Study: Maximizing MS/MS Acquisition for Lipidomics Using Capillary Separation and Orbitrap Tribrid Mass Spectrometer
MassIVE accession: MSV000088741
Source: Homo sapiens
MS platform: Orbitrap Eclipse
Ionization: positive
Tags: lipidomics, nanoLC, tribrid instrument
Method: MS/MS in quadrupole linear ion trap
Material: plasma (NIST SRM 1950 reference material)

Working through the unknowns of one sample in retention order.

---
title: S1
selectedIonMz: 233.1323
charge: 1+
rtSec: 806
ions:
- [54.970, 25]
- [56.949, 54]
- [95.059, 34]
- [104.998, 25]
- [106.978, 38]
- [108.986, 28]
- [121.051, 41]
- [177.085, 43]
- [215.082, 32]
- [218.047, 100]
Not annotated.

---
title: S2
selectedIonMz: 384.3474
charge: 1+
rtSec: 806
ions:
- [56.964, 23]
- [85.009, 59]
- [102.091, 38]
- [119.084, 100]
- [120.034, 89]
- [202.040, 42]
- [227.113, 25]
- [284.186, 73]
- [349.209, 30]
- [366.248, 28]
Ion formula probably C23H46NO3+.

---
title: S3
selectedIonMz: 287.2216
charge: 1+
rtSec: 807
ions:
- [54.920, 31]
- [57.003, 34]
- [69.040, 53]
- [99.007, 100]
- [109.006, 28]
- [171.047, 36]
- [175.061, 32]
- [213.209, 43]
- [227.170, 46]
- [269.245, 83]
Ion formula probably C16H31O4+. Some main peaks are unassigned, so the spectrum may be mixed.

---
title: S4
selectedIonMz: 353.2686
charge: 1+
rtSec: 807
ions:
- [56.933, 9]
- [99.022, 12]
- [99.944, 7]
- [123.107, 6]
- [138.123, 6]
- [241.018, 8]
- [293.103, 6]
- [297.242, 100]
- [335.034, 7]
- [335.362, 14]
Ion formula probably C21H37O4+. (p = 0.85).
Fragment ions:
297.242: C18H33O3+ (loss of C3H4O)

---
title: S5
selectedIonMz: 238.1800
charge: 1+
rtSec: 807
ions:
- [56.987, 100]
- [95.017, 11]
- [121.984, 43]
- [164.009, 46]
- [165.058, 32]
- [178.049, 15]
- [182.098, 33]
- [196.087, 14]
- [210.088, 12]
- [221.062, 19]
Ion formula probably C14H24NO2+. Some main peaks are unassigned, so the spectrum may be mixed.

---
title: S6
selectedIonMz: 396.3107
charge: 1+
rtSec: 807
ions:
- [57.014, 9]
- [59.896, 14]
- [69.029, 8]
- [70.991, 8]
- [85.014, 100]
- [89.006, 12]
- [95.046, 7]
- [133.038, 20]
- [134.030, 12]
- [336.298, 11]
Ion formula probably C23H42NO4+. This scan alone may not settle the call.

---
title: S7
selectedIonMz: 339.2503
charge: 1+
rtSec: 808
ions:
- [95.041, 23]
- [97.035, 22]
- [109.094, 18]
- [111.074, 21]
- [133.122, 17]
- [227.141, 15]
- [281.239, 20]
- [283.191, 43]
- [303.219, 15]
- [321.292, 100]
Ion formula probably C18H36NaO4+. Some main peaks are unassigned, so the spectrum may be mixed.

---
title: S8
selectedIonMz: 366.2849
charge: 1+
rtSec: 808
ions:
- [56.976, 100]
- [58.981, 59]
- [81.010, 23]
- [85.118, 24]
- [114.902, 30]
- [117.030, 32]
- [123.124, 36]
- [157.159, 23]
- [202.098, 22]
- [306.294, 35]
No confident match or formula.

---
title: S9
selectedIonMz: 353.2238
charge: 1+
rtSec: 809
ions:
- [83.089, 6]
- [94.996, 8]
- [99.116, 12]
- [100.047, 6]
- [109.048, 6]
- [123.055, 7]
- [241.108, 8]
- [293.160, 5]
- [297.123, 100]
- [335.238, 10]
Unknown.

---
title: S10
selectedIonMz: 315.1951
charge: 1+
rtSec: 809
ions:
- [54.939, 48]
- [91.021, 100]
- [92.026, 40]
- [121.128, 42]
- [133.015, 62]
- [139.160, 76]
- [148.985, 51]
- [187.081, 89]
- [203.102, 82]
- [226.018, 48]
Unknown.

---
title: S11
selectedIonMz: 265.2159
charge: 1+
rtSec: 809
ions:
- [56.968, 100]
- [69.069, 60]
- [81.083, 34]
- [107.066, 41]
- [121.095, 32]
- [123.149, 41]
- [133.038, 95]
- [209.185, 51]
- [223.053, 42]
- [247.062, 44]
Unknown.

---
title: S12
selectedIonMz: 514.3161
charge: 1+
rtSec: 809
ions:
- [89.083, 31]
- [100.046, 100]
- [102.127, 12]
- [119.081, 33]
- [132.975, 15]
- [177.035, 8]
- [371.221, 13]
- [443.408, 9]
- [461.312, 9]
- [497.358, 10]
Ion formula probably C30H44NO6+. This scan alone may not settle the call. Some main peaks are unassigned, so the spectrum may be mixed.

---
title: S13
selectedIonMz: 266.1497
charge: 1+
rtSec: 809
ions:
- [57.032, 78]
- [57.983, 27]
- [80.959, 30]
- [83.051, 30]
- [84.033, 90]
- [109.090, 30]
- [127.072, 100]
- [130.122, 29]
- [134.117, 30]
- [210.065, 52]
No confident match or formula.

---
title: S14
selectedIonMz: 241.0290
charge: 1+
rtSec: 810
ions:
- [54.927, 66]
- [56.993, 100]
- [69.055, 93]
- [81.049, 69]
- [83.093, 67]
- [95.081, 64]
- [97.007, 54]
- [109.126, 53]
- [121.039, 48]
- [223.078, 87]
No confident match or formula.

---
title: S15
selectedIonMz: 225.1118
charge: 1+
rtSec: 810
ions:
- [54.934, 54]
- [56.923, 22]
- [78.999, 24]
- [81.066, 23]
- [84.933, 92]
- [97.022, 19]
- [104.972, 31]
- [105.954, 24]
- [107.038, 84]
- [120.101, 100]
The ion is C12H17O4+. This scan alone may not settle the call. Some main peaks are unassigned, so the spectrum may be mixed.

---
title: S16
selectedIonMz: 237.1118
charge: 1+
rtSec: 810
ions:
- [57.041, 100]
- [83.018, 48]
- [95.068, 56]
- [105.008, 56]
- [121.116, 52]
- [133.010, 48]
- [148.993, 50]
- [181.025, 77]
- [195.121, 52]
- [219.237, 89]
Not annotated.

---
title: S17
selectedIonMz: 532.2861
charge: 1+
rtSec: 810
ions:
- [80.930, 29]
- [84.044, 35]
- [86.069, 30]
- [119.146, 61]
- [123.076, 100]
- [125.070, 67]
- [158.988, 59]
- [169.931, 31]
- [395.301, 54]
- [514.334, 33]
Not annotated.

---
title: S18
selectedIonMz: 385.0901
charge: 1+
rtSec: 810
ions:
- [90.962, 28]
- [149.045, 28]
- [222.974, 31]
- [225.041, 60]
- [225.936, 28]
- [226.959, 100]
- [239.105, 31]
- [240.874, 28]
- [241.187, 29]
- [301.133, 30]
Unknown.

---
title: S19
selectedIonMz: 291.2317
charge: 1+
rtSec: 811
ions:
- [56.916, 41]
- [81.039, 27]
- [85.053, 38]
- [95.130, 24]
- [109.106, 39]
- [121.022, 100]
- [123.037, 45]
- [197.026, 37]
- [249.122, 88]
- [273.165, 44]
Ion formula probably C19H31O2+. Some main peaks are unassigned, so the spectrum may be mixed.

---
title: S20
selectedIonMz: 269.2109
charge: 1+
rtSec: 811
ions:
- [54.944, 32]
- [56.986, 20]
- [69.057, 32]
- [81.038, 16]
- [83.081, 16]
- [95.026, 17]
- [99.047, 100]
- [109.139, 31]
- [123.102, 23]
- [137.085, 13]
The ion is C16H29O3+. This scan alone may not settle the call. Some main peaks are unassigned, so the spectrum may be mixed.

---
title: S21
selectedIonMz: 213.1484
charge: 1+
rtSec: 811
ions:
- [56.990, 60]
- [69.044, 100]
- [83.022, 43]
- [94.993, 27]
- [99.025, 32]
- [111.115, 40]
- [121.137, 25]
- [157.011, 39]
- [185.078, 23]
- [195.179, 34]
Unknown.

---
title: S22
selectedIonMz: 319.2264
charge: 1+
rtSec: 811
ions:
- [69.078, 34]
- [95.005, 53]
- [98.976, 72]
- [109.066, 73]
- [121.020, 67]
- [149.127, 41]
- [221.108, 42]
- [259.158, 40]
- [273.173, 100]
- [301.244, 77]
Ion formula probably C20H31O3+.

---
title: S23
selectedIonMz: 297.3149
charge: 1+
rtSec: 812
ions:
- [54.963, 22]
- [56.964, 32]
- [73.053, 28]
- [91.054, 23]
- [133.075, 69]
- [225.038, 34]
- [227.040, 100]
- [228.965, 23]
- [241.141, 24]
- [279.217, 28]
Unassigned.

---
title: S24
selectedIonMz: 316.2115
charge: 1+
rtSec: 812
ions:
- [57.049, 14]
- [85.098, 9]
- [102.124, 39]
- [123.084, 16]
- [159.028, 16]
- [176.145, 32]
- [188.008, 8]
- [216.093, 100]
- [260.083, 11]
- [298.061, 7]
Ion formula probably C16H30NO5+. This scan alone may not settle the call. Some main peaks are unassigned, so the spectrum may be mixed.

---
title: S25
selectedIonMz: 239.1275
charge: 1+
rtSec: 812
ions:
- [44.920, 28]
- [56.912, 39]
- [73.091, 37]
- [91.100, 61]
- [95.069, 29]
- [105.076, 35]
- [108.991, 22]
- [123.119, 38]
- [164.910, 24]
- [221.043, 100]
No confident match or formula.

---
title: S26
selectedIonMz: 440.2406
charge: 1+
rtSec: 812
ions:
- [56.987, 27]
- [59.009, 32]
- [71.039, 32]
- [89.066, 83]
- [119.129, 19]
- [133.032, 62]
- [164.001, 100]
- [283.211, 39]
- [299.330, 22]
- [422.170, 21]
No confident match or formula.

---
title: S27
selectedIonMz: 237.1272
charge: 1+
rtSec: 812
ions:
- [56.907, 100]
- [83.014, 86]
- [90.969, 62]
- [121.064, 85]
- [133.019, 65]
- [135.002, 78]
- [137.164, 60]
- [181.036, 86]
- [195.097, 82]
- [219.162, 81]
No annotation.

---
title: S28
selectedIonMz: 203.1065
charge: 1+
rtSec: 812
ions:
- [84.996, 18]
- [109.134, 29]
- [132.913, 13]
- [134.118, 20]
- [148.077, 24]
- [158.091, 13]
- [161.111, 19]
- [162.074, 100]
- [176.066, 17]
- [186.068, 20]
Ion formula probably C13H15O2+. Another ion of the same compound would help confirm this. Some main peaks are unassigned, so the spectrum may be mixed.

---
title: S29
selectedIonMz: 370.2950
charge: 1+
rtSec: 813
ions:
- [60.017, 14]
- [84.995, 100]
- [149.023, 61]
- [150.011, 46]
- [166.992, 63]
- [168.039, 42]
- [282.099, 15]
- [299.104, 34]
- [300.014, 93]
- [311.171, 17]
Ion formula probably C21H40NO4+. Some main peaks are unassigned, so the spectrum may be mixed.

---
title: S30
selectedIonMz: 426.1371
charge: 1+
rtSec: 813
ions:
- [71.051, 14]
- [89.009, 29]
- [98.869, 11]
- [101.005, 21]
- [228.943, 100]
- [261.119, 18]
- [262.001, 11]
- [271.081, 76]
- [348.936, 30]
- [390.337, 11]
Not annotated.

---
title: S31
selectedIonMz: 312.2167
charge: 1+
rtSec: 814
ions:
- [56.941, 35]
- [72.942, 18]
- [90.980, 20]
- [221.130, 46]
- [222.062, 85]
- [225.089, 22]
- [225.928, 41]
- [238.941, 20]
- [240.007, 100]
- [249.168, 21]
Ion formula probably C17H30NO4+. Another ion of the same compound would help confirm this. Some main peaks are unassigned, so the spectrum may be mixed.

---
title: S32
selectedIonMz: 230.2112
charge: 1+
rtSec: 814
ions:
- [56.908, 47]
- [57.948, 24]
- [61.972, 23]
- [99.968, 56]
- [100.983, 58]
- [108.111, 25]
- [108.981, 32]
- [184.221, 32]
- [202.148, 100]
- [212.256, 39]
Ion formula probably C13H28NO2+. Some main peaks are unassigned, so the spectrum may be mixed.

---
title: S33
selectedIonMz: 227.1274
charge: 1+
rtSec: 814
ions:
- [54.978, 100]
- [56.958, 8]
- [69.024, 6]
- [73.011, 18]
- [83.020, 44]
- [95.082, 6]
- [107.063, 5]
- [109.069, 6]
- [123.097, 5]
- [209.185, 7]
Ion formula probably C12H19O4+. This scan alone may not settle the call. Some main peaks are unassigned, so the spectrum may be mixed.

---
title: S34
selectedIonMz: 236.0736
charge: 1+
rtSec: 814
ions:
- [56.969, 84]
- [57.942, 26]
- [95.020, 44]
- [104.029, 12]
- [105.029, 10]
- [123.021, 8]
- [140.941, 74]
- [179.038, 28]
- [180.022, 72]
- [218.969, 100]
Ion formula probably C12H14NO2S+. This scan alone may not settle the call. Some main peaks are unassigned, so the spectrum may be mixed.
